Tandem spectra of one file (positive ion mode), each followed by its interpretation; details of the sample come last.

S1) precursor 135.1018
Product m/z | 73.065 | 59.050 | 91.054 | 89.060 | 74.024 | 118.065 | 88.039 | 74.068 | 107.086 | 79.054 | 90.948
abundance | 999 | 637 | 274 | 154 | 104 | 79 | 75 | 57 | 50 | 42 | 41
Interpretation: Likely 2-(2-Ethoxyethoxy)ethanol, CCOCCOCCO (C6H14O3, [M+H]+). Likely class: Organooxygen compounds. A better scan would help confirm this. (p = 0.78). Elutes at 1.0 min.
Fragment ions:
m/z 59.050 C3H7O+ (loss of C3H8O2)
m/z 73.065 C4H9O+ (*CCOCC)
m/z 89.060 C4H9O2+ (loss of C2H6O)
Candidates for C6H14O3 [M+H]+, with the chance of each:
2-(2-Ethoxyethoxy)ethanol, CCOCCOCCO: 78%
other: 22%

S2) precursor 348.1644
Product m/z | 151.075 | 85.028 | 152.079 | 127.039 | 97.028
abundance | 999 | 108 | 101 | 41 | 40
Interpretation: Likely COc1cc(CCO)ccc1OC1OC(CO)C(O)C(O)C1O or a close isomer (C15H22O8, [M+NH4]+). (p = 0.80). Elutes at 1.0 min.
Fragment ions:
m/z 85.028 C4H5O2+
m/z 97.028 C5H5O2+
m/z 127.039 C6H7O3+
m/z 151.075 C9H11O2+ (loss of C6H15NO6)
Candidates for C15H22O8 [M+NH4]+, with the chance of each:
COc1cc(CCO)ccc1OC1OC(CO)C(O)C(O)C1O: 12%
COc1cc(CCOC2OC(CO)C(O)C(O)C2O)ccc1O: 8%
COc1ccc(CCO)cc1OC1OC(CO)C(O)C(O)C1O (in silico): 3%
other: 77%

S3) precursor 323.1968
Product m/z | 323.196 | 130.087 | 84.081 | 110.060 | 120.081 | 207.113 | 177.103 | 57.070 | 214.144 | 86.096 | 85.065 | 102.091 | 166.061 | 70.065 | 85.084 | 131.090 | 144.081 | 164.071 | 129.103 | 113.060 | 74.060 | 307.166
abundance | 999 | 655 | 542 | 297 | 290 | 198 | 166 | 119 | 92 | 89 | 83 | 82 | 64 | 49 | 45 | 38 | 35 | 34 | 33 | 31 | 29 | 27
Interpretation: Ion formula probably C17H27N2O4+. (p = 0.73). Elutes at 1.0 min.
Fragment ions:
m/z 57.070 C4H9+
m/z 70.065 C4H8N+
m/z 74.060 C3H8NO+
m/z 84.081 C5H10N+
m/z 85.065 C5H9O+
m/z 86.096 C5H12N+
m/z 102.091 C5H12NO+
m/z 110.060 C6H8NO+
m/z 113.060 C6H9O2+
m/z 120.081 C8H10N+
m/z 129.103 C6H13N2O+ (loss of C11H14O3)
m/z 130.087 C6H12NO2+ (loss of C11H15NO2)
m/z 144.081 C10H10N+ (loss of C7H17NO4)
m/z 164.071 C9H10NO2+ (loss of C8H17NO2)
m/z 177.103 C10H13N2O+ (loss of C7H14O3)
m/z 207.113 C11H15N2O2+ (loss of C6H12O2)
m/z 214.144 C11H20NO3+ (loss of C6H7NO)
m/z 307.166 C16H23N2O4+ (loss of CH4)
m/z 323.196 precursor

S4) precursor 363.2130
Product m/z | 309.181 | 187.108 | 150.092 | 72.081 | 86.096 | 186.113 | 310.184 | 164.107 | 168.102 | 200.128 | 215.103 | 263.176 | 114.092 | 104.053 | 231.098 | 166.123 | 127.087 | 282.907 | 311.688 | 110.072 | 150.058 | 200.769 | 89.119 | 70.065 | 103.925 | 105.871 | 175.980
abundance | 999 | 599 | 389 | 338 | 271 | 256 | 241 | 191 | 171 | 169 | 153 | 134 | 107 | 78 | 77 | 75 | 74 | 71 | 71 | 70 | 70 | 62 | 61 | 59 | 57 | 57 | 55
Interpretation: Ion C16H31N2O7+, likely [M+H]+ of C16H30N2O7; structure open. (p = 0.75). Elutes at 1.1 min.
Fragment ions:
m/z 70.065 C4H8N+
m/z 72.081 C4H10N+
m/z 86.096 C5H12N+
m/z 114.092 C6H12NO+
m/z 127.087 C6H11N2O+
m/z 150.092 C9H12NO+
m/z 164.107 C10H14NO+ (loss of C6H17NO6)
m/z 166.123 C10H16NO+ (loss of C6H15NO6)
m/z 168.102 C9H14NO2+ (loss of C7H17NO5)
m/z 186.113 C9H16NO3+ (loss of C7H15NO4)
m/z 187.108 C8H15N2O3+ (loss of C8H16O4)
m/z 200.128 C10H18NO3+ (loss of C6H13NO4)
m/z 215.103 C9H15N2O4+ (loss of C7H16O3)
m/z 231.098 C9H15N2O5+ (loss of C7H16O2)
m/z 263.176 C15H23N2O2+ (loss of CH8O5)
m/z 309.181 C16H25N2O4+ (loss of 3 H2O)

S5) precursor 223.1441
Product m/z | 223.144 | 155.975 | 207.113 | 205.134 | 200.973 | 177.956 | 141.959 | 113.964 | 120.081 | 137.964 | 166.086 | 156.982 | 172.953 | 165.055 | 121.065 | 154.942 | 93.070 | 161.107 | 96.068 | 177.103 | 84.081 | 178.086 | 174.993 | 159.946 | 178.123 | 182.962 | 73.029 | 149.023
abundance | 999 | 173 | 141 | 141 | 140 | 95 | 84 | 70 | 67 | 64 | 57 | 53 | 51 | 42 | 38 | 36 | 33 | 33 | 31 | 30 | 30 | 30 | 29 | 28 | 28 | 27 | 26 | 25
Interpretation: Ion formula probably C12H19N2O2+. The call may need more than this one scan. Elutes at 1.1 min.

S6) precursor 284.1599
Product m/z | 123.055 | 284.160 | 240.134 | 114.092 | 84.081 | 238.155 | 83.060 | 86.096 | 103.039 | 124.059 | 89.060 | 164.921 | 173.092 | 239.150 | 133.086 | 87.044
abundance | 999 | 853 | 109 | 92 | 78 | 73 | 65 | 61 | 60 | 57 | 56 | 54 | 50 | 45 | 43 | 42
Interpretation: Low-mass fragments fit 173.092 C7H13N2O3+, 123.055 C6H7N2O+, 114.092 C6H12NO+, 103.039 C4H7O3+, 89.060 C4H9O2+, 86.096 C5H12N+, 84.081 C5H10N+, 83.060 C4H7N2+. Formula candidates: C13H22N3O4+ (84% of fragment height). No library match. Elutes at 1.2 min.

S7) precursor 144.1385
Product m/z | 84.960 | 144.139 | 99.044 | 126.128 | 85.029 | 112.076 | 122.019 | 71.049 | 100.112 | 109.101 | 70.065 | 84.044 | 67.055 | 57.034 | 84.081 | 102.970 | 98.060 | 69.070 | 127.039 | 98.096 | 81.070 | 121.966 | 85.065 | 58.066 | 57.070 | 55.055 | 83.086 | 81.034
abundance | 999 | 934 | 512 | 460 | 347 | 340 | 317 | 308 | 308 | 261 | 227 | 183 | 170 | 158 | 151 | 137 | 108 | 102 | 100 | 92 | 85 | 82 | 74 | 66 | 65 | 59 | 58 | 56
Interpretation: Ion C8H18NO+, likely [M+H]+ of C8H17NO; structure open. Elutes at 1.4 min.

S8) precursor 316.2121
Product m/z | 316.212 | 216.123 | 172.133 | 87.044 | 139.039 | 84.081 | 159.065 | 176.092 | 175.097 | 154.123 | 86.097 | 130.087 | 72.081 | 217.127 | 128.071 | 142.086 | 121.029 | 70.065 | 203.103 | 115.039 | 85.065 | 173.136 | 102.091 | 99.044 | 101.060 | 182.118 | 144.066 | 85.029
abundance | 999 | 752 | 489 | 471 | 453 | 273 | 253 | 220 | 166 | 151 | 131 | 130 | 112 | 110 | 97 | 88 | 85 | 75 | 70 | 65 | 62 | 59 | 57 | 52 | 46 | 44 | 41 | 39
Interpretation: Ion C16H30NO5+, likely [M+H]+ of C16H29NO5; structure open. (p = 0.80). Elutes at 1.4 min.
Fragment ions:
m/z 70.065 C4H8N+
m/z 72.081 C4H10N+
m/z 84.081 C5H10N+
m/z 85.029 C4H5O2+
m/z 85.065 C5H9O+
m/z 86.097 C5H12N+
m/z 87.044 C4H7O2+
m/z 99.044 C5H7O2+
m/z 101.060 C5H9O2+
m/z 102.091 C5H12NO+
m/z 115.039 C5H7O3+
m/z 121.029 C7H5O2+ (loss of C9H25NO3)
m/z 128.071 C6H10NO2+ (loss of C10H20O3)
m/z 130.087 C6H12NO2+ (loss of C10H18O3)
m/z 139.039 C7H7O3+ (loss of C9H23NO2)
m/z 142.086 C7H12NO2+ (loss of C9H18O3)
m/z 144.066 C6H10NO3+ (loss of C10H20O2)
m/z 154.123 C9H16NO+ (loss of C7H14O4)
m/z 159.065 C7H11O4+ (loss of C9H19NO)
m/z 172.133 C9H18NO2+ (loss of C7H12O3)
m/z 175.097 C8H15O4+ (loss of C8H15NO)
m/z 176.092 C7H14NO4+ (loss of C9H16O)
m/z 182.118 C10H16NO2+ (loss of C6H14O3)
m/z 216.123 C10H18NO4+ (loss of C6H12O)
m/z 316.212 precursor
Candidates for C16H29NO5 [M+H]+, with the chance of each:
COC(=O)CCC(=O)OCCN1C(C)(C)CC(O)CC1(C)C: 38%
C=C(CC(=O)OC)OOCCN1C(C)(C)CC(O)CC1(C)C: 7%
COC(=O)CCC(=O)OCCN1C(C)(C)CCC(O)C1(C)C: 5%
other: 50%

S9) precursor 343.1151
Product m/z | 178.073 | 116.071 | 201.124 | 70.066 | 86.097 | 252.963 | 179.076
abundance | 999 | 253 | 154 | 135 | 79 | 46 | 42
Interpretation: Low-mass fragments fit 116.071 C5H10NO2+, 86.097 C5H12N+, 70.066 C4H8N+. Formula candidates: C15H23N2O3S2+ (65% of fragment height). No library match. Elutes at 1.5 min.

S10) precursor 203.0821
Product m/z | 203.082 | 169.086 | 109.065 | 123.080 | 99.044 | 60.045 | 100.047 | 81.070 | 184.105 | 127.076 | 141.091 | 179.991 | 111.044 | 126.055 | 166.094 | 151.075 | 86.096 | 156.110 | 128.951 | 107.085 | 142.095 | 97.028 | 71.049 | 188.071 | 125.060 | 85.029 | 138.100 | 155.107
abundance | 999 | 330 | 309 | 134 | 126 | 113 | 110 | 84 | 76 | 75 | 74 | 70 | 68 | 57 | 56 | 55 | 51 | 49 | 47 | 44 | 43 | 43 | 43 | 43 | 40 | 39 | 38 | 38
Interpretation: Low-mass fragments fit 155.107 C9H15O2+, 141.091 C8H13O2+, 127.076 C7H11O2+, 125.060 C7H9O2+, 123.080 C8H11O+, 111.044 C6H7O2+, 109.065 C7H9O+, 107.085 C8H11+, 99.044 C5H7O2+, 97.028 C5H5O2+, 85.029 C4H5O2+, 81.070 C6H9+, 71.049 C4H7O+. Formula: undetermined. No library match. Elutes at 1.6 min.

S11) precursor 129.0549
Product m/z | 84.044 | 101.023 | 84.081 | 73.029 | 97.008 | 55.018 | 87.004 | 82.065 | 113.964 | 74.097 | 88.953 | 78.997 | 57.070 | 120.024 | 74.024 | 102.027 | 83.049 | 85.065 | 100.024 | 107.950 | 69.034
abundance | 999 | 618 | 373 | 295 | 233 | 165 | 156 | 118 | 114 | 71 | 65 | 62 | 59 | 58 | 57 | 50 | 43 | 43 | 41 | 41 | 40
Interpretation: Losses from the precursor: C2H4 to 101.023. Low-mass fragments fit 101.023 C4H5O3+, 84.044 C4H6NO+, 74.024 C2H4NO2+, 73.029 C3H5O2+, 57.070 C4H9+, 55.018 C3H3O+. Formula: undetermined. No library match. Elutes at 1.7 min.

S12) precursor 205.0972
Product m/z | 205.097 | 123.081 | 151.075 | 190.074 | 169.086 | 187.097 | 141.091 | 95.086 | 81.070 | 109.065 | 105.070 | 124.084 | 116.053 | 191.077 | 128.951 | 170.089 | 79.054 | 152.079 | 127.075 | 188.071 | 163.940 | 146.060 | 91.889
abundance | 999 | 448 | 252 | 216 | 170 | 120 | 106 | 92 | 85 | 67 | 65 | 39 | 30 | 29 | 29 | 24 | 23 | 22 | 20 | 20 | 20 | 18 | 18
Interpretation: Ion C11H13N2O2+, likely [M+H]+ of C11H12N2O2; structure open. (p = 0.75). Elutes at 1.8 min.
Fragment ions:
m/z 79.054 C6H7+ (loss of C5H6N2O2)
m/z 81.070 C6H9+ (loss of C5H4N2O2)
m/z 95.086 C7H11+ (loss of C4H2N2O2)
m/z 105.070 C8H9+ (loss of C3H4N2O2)
m/z 109.065 C7H9O+ (loss of C4H4N2O)
m/z 123.081 C8H11O+ (loss of C3H2N2O)
m/z 127.075 C7H11O2+ (loss of C4H2N2)
m/z 146.060 C9H8NO+ (loss of C2H5NO)
m/z 151.075 C9H11O2+ (loss of C2H2N2)
m/z 188.071 C11H10NO2+ (loss of NH3)
m/z 190.074 C10H10N2O2+•
m/z 205.097 precursor

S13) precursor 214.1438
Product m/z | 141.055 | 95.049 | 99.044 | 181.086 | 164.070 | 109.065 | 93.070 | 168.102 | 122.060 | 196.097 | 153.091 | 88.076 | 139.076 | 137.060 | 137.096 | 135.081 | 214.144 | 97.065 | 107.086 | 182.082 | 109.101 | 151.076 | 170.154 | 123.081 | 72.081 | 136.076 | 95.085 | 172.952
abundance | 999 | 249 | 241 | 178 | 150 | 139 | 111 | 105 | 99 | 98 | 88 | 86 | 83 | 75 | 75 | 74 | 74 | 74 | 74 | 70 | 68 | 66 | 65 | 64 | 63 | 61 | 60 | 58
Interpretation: Ion C11H20NO3+, likely [M+NH4]+ of C11H16O3; structure open. (p = 0.75). Elutes at 1.8 min.
Fragment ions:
m/z 93.070 C7H9+ (loss of C4H11NO3)
m/z 95.049 C6H7O+ (loss of C5H13NO2)
m/z 95.085 C7H11+ (loss of C4H9NO3)
m/z 97.065 C6H9O+ (loss of C5H11NO2)
m/z 99.044 C5H7O2+ (loss of C6H13NO)
m/z 107.086 C8H11+ (loss of C3H9NO3)
m/z 109.065 C7H9O+ (loss of C4H11NO2)
m/z 109.101 C8H13+ (loss of C3H7NO3)
m/z 123.081 C8H11O+ (loss of C3H9NO2)
m/z 135.081 C9H11O+ (loss of C2H9NO2)
m/z 137.060 C8H9O2+ (loss of C3H11NO)
m/z 137.096 C9H13O+ (loss of C2H7NO2)
m/z 139.076 C8H11O2+ (loss of C3H9NO)
m/z 141.055 C7H9O3+ (loss of C4H11N)
m/z 151.076 C9H11O2+ (loss of C2H9NO)
m/z 153.091 C9H13O2+ (loss of C2H7NO)
m/z 168.102 C9H14NO2+ (loss of C2H6O)
m/z 170.154 C10H20NO+ (loss of CO2)
m/z 214.144 precursor

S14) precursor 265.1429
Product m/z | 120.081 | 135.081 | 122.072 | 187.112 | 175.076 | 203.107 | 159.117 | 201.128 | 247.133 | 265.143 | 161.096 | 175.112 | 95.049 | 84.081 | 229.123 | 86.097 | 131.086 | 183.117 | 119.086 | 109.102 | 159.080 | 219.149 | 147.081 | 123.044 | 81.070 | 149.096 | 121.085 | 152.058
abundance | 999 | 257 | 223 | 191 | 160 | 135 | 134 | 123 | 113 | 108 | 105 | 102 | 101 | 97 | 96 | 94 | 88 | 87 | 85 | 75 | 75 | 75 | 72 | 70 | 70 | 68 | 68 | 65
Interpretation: Losses from the precursor: H2O to 247.133, CH2O2 + H2O to 201.128. Low-mass fragments fit 159.117 C12H15+, 149.096 C10H13O+, 135.081 C9H11O+, 131.086 C10H11+, 123.044 C7H7O2+, 122.072 C6H8N3+, 120.081 C8H10N+, 119.086 C9H11+, 109.102 C8H13+, 95.049 C6H7O+, 86.097 C5H12N+, 84.081 C5H10N+, 81.070 C6H9+. Formula: undetermined. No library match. Elutes at 1.8 min.

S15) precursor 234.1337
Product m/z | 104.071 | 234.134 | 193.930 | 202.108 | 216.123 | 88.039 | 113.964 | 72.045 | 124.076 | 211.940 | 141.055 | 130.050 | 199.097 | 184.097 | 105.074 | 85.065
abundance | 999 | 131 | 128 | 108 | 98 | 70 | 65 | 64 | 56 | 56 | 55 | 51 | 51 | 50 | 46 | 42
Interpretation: [M+H]+ of C10H19NO5; best candidate, uncertain: Methyl pantothenate, COC(=O)CCNC(=O)C(O)C(C)(C)CO. Likely class: Carboxylic acids and derivatives. (p = 0.54). Elutes at 1.8 min.
Fragment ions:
m/z 72.045 C3H6NO+ (loss of C7H14O4)
m/z 85.065 C5H9O+ (loss of C5H11NO4)
m/z 88.039 C3H6NO2+ (loss of C7H14O3)
m/z 104.071 C4H10NO2+ (loss of C6H10O3)
m/z 124.076 C7H10NO+ (loss of C3H10O4)
m/z 130.050 C5H8NO3+ (loss of C5H12O2)
m/z 141.055 C7H9O3+ (loss of C3H11NO2)
m/z 184.097 C9H14NO3+ (loss of CH6O2)
m/z 199.097 C10H15O4+ (loss of H2O + NH3)
m/z 202.108 C9H16NO4+ (loss of CH4O)
m/z 216.123 C10H18NO4+ (loss of H2O)
m/z 234.134 precursor
Candidates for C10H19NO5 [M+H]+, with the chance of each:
Methyl pantothenate, COC(=O)CCNC(=O)C(O)C(C)(C)CO: 54%
other: 46%

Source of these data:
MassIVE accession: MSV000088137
